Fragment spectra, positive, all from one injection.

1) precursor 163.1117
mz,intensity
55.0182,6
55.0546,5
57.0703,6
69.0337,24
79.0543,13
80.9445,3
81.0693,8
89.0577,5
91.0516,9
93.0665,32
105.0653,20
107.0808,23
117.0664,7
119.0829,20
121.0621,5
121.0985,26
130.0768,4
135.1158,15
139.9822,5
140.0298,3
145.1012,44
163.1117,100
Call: Ion formula C11H15O+; adduct and structure open. A better scan would help confirm this. Retention time: 604 s.

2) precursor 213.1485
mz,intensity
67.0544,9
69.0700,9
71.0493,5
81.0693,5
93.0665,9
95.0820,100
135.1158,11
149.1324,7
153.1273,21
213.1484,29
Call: Ion formula C12H21O3+; adduct and structure open. Much of the strong signal is not assigned to this ion. Retention time: 616 s.

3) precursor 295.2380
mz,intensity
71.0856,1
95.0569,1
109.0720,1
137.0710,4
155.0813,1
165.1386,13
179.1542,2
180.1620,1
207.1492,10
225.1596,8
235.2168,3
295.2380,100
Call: Likely formula C17H30N2O2 ([M+H]+, ion C17H31N2O2+). Confidence 0.83. Retention time: 664 s.
Peak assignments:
  m/z 71.0856 C5H11+
  m/z 137.0710 C7H9N2O+
  m/z 155.0813 C7H11N2O2+
  m/z 165.1386 C10H17N2+
  m/z 179.1542 C11H19N2+
  m/z 207.1492 C12H19N2O+ (C5H12O lost)
  m/z 225.1596 C12H21N2O2+ (C5H10 lost)
  m/z 235.2168 C15H27N2+ (C2H4O2 lost)
  m/z 295.2380 precursor

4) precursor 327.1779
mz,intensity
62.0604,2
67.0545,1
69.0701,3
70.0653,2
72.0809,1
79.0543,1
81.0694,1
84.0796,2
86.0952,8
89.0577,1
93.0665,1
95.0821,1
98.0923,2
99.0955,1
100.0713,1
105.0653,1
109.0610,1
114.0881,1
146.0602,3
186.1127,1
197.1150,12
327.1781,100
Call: Low-mass fragments fit 105.0653 C3H9N2O2+, 81.0694 C6H9+, 79.0543 C6H7+, 72.0809 C4H10N+, 70.0653 C4H8N+, 69.0701 C5H9+, 67.0545 C5H7+. Retention time: 638 s.

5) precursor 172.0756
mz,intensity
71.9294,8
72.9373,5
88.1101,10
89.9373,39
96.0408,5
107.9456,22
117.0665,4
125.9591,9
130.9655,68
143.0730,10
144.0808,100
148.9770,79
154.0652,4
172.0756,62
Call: Ion formula C11H10NO+; adduct and structure open. This ion alone may not settle the call. Retention time: 620 s.

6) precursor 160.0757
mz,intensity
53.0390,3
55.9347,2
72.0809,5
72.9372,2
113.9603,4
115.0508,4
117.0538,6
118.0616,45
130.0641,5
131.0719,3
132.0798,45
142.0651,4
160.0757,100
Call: Tentative composition C10H10NO+. This spectrum alone may not be enough to confirm it. Retention time: 628 s.

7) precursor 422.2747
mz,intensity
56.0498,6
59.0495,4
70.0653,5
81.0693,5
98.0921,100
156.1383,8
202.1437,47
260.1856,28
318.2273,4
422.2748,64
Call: Low-mass fragments fit 81.0693 C6H9+, 70.0653 C4H8N+. Retention time: 641 s.

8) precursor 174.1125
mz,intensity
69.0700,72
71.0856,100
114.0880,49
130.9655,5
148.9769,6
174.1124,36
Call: Tentative composition C8H16NO3+. This spectrum alone may not be enough to confirm it. Confidence 0.84. Retention time: 655 s.
Peak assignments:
  m/z 69.0700 C5H9+
  m/z 71.0856 C5H11+
  m/z 174.1124 precursor

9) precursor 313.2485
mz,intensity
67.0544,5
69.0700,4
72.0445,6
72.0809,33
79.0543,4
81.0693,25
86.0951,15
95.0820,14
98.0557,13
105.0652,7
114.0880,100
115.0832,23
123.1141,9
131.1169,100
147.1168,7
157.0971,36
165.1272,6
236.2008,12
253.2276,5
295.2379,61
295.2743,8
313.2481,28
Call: Likely formula C17H32N2O3 ([M+H]+, ion C17H33N2O3+). Confidence 0.81. Retention time: 623 s.
Peak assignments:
  m/z 67.0544 C5H7+
  m/z 69.0700 C5H9+
  m/z 72.0445 C3H6NO+
  m/z 72.0809 C4H10N+
  m/z 79.0543 C6H7+
  m/z 81.0693 C6H9+
  m/z 86.0951 C5H12N+
  m/z 105.0652 C3H9N2O2+
  m/z 131.1169 C6H15N2O+
  m/z 147.1168 C11H15+
  m/z 157.0971 C7H13N2O2+
  m/z 165.1272 C11H17O+
  m/z 236.2008 C15H26NO+ (C2H7NO2 lost)
  m/z 313.2481 precursor

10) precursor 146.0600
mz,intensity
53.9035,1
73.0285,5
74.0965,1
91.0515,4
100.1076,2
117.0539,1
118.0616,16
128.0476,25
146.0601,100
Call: Tentative composition C9H8NO+. This spectrum alone may not be enough to confirm it. Retention time: 617 s.

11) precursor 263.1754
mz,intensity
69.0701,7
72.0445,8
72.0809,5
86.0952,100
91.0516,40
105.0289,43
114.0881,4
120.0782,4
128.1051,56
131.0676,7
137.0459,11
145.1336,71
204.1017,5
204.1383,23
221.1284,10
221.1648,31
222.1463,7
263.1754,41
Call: Mass differences fit C2H2O to 221.1648. Low-mass fragments fit 72.0445 C3H6NO+, 69.0701 C5H9+. Retention time: 606 s.

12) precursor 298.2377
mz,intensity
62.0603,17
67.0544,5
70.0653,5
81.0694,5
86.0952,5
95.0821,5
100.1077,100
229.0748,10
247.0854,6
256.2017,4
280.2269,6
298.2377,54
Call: Tentative composition C17H32NO3+. Much of the strong signal is not assigned to this ion. Retention time: 620 s.

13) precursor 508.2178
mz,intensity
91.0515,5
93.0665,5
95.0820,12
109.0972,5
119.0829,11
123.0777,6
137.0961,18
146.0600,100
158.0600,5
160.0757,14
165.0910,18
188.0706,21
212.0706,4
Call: Tentative composition C25H34NO10+. Confidence 0.59. Retention time: 617 s.
Peak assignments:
  m/z 137.0961 C9H13O+
  m/z 158.0600 C10H8NO+
  m/z 160.0757 C10H10NO+
  m/z 165.0910 C10H13O2+
  m/z 188.0706 C11H10NO2+
  m/z 212.0706 C13H10NO2+

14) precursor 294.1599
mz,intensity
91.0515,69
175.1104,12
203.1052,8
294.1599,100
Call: Likely formula C18H19N3O ([M+H]+, ion C18H20N3O+). Retention time: 650 s.

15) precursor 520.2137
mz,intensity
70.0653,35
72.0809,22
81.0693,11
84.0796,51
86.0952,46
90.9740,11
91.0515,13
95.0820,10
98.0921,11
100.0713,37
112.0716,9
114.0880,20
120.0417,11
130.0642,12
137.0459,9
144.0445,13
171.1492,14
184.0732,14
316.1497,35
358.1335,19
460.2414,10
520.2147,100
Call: Low-mass fragments fit 130.0642 C9H8N+, 81.0693 C6H9+, 72.0809 C4H10N+, 70.0653 C4H8N+. Retention time: 641 s.

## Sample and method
Organism or sample type: Caenorhabditis elegans
MS platform: Q Exactive HF
Genotype: cest-33 mutant
Method: positive ion mode
Material: spent medium (exo-metabolome)
Study: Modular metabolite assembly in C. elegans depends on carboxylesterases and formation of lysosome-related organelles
Keywords: metabolomics, C. elegans, carboxylesterase, biosynthesis, Lysosome related organelles, Gut granules
Accession: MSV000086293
